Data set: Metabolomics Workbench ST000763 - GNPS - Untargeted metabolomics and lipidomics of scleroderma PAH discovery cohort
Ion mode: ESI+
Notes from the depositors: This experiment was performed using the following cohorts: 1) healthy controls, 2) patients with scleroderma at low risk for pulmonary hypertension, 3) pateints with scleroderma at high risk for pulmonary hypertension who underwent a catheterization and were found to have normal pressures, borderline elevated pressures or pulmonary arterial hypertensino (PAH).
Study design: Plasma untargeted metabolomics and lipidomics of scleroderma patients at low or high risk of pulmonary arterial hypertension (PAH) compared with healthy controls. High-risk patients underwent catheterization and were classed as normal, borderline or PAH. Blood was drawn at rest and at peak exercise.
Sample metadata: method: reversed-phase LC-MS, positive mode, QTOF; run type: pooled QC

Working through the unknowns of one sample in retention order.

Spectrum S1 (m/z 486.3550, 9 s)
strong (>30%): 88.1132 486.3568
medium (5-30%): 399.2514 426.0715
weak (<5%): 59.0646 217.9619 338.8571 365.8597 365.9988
Candidate ion formulas, none certain: C30H48NO4+ (49% of fragment height). Low-mass fragments fit 88.1132 C5H14N+.

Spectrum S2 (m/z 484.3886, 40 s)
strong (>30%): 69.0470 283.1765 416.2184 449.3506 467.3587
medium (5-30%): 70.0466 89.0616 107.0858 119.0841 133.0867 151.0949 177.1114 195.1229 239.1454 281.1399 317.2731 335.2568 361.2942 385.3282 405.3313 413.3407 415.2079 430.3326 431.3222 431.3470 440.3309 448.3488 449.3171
Low-mass fragments fit 133.0867 C6H13O3+, 107.0858 C8H11+. Possible markers: 133.0867 (polyethylene glycol unit).

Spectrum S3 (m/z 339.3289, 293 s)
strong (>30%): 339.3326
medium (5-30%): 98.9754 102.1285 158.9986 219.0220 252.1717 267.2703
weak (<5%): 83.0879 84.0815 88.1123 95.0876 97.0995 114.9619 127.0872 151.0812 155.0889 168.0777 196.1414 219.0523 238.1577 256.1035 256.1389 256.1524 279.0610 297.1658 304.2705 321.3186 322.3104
Precursor loses H2O to 321.3186. Low-mass fragments fit 127.0872 C6H11N2O+, 102.1285 C6H16N+, 88.1123 C5H14N+, 84.0815 C5H10N+. Possible markers: 84.0815 (lysine or pipecolate immonium).

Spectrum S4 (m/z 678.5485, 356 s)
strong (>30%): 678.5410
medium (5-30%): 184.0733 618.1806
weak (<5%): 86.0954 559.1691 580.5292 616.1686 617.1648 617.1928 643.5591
Ion formula probably C37H77NO7P+.

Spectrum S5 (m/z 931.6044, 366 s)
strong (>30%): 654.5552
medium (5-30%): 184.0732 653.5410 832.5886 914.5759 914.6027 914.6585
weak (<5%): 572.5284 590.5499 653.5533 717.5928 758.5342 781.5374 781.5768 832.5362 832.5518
Probably PI 40:5, C49H85O13P, as [M+NH4]+. What was isolated is the M+1 isotope of that ion. (p = 0.76)
